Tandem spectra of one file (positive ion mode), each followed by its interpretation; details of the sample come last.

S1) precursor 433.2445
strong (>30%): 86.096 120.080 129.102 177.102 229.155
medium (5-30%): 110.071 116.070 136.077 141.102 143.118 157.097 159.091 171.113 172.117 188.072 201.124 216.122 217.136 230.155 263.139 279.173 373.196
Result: Low-mass fragments fit 159.091 C10H11N2+, 120.080 C8H10N+, 116.070 C5H10NO2+, 110.071 C5H8N3+, 86.096 C5H12N+. Often a marker: 159.091 (tryptophan immonium), 120.080 (phenylalanine immonium), 110.071 (histidine immonium); isomers are possible. Elutes at 254 s.

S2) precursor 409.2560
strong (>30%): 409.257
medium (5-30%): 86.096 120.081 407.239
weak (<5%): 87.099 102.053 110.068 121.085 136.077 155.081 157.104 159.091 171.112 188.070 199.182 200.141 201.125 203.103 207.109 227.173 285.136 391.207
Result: Low-mass fragments fit 159.091 C10H11N2+, 120.081 C8H10N+, 86.096 C5H12N+. Often a marker: 159.091 (tryptophan immonium), 120.081 (phenylalanine immonium), 86.096 (leucine or isoleucine immonium); isomers are possible. Elutes at 269 s.

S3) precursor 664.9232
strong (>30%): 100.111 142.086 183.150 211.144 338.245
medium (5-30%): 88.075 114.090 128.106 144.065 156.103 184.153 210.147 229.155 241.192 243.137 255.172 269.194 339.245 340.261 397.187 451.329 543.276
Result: Low-mass fragments fit 144.065 C6H10NO3+, 100.111 C6H14N+, 88.075 C4H10NO+. Elutes at 330 s.

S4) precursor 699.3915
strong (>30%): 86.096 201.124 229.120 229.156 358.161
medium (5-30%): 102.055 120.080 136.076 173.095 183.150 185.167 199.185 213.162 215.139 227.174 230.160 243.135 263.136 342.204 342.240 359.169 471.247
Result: Low-mass fragments fit 136.076 C8H10NO+, 120.080 C8H10N+, 102.055 C4H8NO2+, 86.096 C5H12N+. Often a marker: 120.080 (phenylalanine immonium); isomers are possible. Elutes at 274 s.

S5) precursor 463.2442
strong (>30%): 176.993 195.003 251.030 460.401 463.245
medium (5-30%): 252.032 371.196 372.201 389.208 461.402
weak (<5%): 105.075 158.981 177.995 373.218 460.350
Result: Composition C20H41NaO8P+; not identified further. Confidence 0.98. Elutes at 402 s.
Annotated peaks: 158.981 = C3H5NaO4P+; 195.003 = C3H9NaO6P+; 251.030 = C6H13NaO7P+; 463.245 = C20H41NaO8P+ (precursor)

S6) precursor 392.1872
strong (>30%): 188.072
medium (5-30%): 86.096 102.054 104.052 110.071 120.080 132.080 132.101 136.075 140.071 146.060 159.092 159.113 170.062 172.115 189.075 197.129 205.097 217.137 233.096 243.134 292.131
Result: Likely formula C16H29N3O6S ([M+H]+, ion C16H30N3O6S+). Confidence 0.86. Elutes at 232 s.
Annotated peaks: 86.096 = C5H12N+; 110.071 = C5H8N3+; 120.080 = C8H10N+; 132.080 = C9H10N+; 132.101 = C6H14NO2+; 136.075 = C8H10NO+; 140.071 = C7H10NO2+; 146.060 = C9H8NO+; 159.092 = C10H11N2+; 159.113 = C7H15N2O2+; 172.115 = C9H18NS+; 197.129 = C10H17N2O2+; 205.097 = C11H13N2O2+; 217.137 = C10H21N2OS+; 233.096 = C9H17N2O3S+; 243.134 = C11H19N2O4+; 292.131 = C11H22N3O4S+

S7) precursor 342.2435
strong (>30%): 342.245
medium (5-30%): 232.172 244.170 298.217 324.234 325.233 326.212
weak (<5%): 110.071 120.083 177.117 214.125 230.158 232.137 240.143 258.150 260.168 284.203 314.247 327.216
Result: Precursor loses CO to 314.247. Low-mass fragments fit 110.071 C5H8N3+. Often a marker: 110.071 (histidine immonium); isomers are possible. Elutes at 295 s.

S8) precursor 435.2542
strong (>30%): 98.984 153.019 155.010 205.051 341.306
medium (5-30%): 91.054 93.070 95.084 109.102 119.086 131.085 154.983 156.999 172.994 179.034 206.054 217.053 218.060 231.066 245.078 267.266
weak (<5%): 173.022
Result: Low-mass fragments fit 131.085 C10H11+, 119.086 C9H11+, 109.102 C8H13+, 93.070 C7H9+, 91.054 C7H7+. Elutes at 503 s.

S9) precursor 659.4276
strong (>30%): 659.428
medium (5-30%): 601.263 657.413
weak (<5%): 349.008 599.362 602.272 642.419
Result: Best ion formula, uncertain: C40H60NaO6+. This scan alone may not settle the call. Elutes at 436 s.

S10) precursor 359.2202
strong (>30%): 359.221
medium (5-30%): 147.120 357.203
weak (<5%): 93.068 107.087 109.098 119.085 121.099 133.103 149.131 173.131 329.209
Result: Likely formula C20H32O4 ([M+Na]+, ion C20H32NaO4+). Elutes at 352 s.

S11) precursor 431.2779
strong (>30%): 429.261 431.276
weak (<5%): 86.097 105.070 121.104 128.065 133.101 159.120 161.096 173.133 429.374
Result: Composition C24H40NaO5+; not identified further. This scan alone may not settle the call. Elutes at 340 s.

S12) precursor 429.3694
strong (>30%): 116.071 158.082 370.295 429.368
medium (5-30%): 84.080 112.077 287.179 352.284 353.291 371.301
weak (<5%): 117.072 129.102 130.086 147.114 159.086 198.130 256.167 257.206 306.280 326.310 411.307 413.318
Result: Best ion formula, uncertain: C24H49N2O4+. Confidence 0.69. Elutes at 343 s.
Annotated peaks: 116.071 = C5H10NO2+; 129.102 = C6H13N2O+; 130.086 = C6H12NO2+; 352.284 = C21H38NO3+ (C3H11NO lost); 370.295 = C21H40NO4+ (C3H9N lost); 429.368 = C24H49N2O4+ (precursor)

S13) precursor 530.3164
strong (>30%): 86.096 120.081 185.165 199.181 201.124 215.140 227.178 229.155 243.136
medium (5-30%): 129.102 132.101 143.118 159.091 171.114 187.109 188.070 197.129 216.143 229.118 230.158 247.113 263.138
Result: Low-mass fragments fit 159.091 C10H11N2+, 143.118 C7H15N2O+, 120.081 C8H10N+, 86.096 C5H12N+. Often a marker: 159.091 (tryptophan immonium), 120.081 (phenylalanine immonium), 86.096 (leucine or isoleucine immonium); isomers are possible. Elutes at 253 s.

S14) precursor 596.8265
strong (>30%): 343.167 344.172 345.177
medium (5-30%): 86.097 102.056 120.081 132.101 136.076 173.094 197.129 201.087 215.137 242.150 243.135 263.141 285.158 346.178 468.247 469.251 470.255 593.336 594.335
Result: Low-mass fragments fit 120.081 C8H10N+, 102.056 C4H8NO2+, 86.097 C5H12N+. Often a marker: 120.081 (phenylalanine immonium); isomers are possible. Elutes at 279 s.

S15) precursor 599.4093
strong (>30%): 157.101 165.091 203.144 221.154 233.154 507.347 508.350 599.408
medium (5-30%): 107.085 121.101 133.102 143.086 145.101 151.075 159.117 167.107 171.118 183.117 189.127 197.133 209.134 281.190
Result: Best ion formula, uncertain: C40H55O4+. Confidence 0.79. Elutes at 360 s.
Annotated peaks: 107.085 = C8H11+; 121.101 = C9H13+; 133.102 = C10H13+; 143.086 = C11H11+; 145.101 = C11H13+; 151.075 = C9H11O2+; 157.101 = C12H13+; 159.117 = C12H15+; 165.091 = C10H13O2+; 167.107 = C10H15O2+; 171.118 = C13H15+; 183.117 = C14H15+; 189.127 = C13H17O+; 197.133 = C15H17+; 203.144 = C14H19O+; 209.134 = C16H17+; 221.154 = C14H21O2+; 233.154 = C15H21O2+; 281.190 = C20H25O+; 507.347 = C33H47O4+ (C7H8 lost); 599.408 = C40H55O4+ (precursor)

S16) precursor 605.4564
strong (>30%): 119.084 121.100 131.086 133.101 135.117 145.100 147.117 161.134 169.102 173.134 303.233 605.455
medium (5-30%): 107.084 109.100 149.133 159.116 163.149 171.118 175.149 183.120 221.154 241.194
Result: Best ion formula, uncertain: C40H61O4+. Confidence 0.80. Elutes at 461 s.
Annotated peaks: 109.100 = C8H13+; 121.100 = C9H13+; 131.086 = C10H11+; 133.101 = C10H13+; 135.117 = C10H15+; 147.117 = C11H15+; 149.133 = C11H17+; 159.116 = C12H15+; 169.102 = C13H13+; 175.149 = C13H19+; 221.154 = C14H21O2+; 241.194 = C18H25+; 303.233 = C20H31O2+; 605.455 = C40H61O4+ (precursor)

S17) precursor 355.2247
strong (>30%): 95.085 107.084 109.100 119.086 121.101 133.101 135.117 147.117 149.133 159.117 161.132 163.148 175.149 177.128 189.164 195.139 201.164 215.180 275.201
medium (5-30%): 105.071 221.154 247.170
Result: Best ion formula, uncertain: C21H32NaO3+. Confidence 0.66. Elutes at 375 s.
Annotated peaks: 95.085 = C7H11+; 105.071 = C8H9+; 107.084 = C8H11+; 109.100 = C8H13+; 119.086 = C9H11+; 121.101 = C9H13+; 133.101 = C10H13+; 135.117 = C10H15+; 147.117 = C11H15+; 149.133 = C11H17+; 159.117 = C12H15+; 161.132 = C12H17+; 163.148 = C12H19+; 175.149 = C13H19+; 177.128 = C12H17O+; 189.164 = C14H21+; 195.139 = C12H19O2+; 201.164 = C15H21+; 215.180 = C16H23+; 221.154 = C14H21O2+; 247.170 = C16H23O2+; 275.201 = C18H27O2+ (C3H5NaO lost)

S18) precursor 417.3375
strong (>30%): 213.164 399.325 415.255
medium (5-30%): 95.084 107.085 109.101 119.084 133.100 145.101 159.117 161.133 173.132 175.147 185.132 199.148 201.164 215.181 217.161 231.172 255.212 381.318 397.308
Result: Composition C27H45O3+; not identified further. Confidence 1.00. Elutes at 390 s.
Possible structures (probability): 0.27 Calcitriol, C=C1C(=CC=C2CCCC3(C)C2CCC3C(C)CCCC(C)(C)O)CC(O)CC1O as [M+H]+; 0.10 epoxy-7alpha-hydroxycholesterol, CC(CCC1OC1(C)C)C1CCC2C3C(O)C=C4CC(O)CCC4(C)C3CCC12C as [M+H]+; 0.09 Secalciferol, C=C1CCC(O)CC1=CC=C1CCCC2(C)C1CCC2C(C)CCC(O)C(C)(C)O as [M+H]+; 0.07 Tacalcitol, C=C1C(=CC=C2CCCC3(C)C2CCC3C(C)CCC(O)C(C)C)CC(O)CC1O as [M+H]+; 0.06 Latimerol, CC(CCCC(CO)CO)C1CCC2C3C(O)CC4CC(O)CCC4(C)C3CC(O)C12C as [M+H-2H2O]+; 0.41 other
Annotated peaks: 107.085 = C8H11+; 109.101 = C8H13+; 133.100 = C10H13+; 145.101 = C11H13+; 159.117 = C12H15+; 161.133 = C12H17+; 173.132 = C13H17+; 175.147 = C13H19+; 185.132 = C14H17+; 199.148 = C15H19+; 201.164 = C15H21+; 213.164 = C16H21+; 255.212 = C19H27+; 399.325 = C27H43O2+ (H2O lost)

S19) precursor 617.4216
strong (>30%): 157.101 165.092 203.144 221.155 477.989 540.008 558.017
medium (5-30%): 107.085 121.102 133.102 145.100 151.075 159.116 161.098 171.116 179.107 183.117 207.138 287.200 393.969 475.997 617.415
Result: Likely formula C40H56O5 ([M+H]+, ion C40H57O5+). Class: Prenol lipids. Confidence 0.77. Elutes at 386 s.
Annotated peaks: 107.085 = C8H11+; 121.102 = C9H13+; 133.102 = C10H13+; 145.100 = C11H13+; 151.075 = C9H11O2+; 157.101 = C12H13+; 159.116 = C12H15+; 165.092 = C10H13O2+; 171.116 = C13H15+; 179.107 = C11H15O2+; 183.117 = C14H15+; 203.144 = C14H19O+; 207.138 = C13H19O2+; 221.155 = C14H21O2+; 287.200 = C19H27O2+; 617.415 = C40H57O5+ (precursor)

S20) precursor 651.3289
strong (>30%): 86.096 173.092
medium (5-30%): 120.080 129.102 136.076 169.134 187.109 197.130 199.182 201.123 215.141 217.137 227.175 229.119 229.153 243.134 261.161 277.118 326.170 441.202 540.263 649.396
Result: Low-mass fragments fit 169.134 C9H17N2O+, 136.076 C8H10NO+, 120.080 C8H10N+, 86.096 C5H12N+. Often a marker: 86.096 (leucine or isoleucine immonium); isomers are possible. Elutes at 269 s.

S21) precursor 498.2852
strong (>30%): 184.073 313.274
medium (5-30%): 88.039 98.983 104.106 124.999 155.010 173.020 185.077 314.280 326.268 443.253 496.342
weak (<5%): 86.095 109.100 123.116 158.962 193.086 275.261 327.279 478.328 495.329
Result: Tentatively the lipid LPS 16:0 (C22H44NO9P, [M+H]+). Confidence 0.66. Elutes at 404 s.
Annotated peaks: 88.039 = C3H6NO2+; 104.106 = C5H14NO+; 124.999 = C2H6O4P+; 155.010 = C3H8O5P+; 173.020 = C3H10O6P+; 184.073 = C5H15NO4P+; 313.274 = C19H37O3+; 326.268 = C19H36NO3+

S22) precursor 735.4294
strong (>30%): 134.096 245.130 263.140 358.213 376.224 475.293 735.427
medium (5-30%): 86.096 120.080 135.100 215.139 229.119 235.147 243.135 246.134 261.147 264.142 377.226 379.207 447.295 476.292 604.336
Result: Low-mass fragments fit 134.096 C9H12N+, 120.080 C8H10N+, 86.096 C5H12N+. Elutes at 276 s.

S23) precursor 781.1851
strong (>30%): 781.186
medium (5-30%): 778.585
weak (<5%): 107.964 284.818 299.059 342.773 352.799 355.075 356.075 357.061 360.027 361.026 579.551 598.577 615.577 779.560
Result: Reads as siloxane background ion. This scan alone may not settle the call. Confidence 0.90. Elutes at 616 s.

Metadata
Species: Kyphosus hawaiiensis
Mass spectrometer: maXis
Study design: Untargeted metabolomics of gut sections from Kyphosus fish fed monodiets of seaweeds (Sargassum, Gracilaria or a mixture) in captivity, compared with wild-caught fish. The design compares diets and gut sections.
Preparation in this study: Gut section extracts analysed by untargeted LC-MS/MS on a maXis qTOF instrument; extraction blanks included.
Sample metadata: material: gut (foregut or midgut); treatment: wild diet; setting: wild-caught
Study: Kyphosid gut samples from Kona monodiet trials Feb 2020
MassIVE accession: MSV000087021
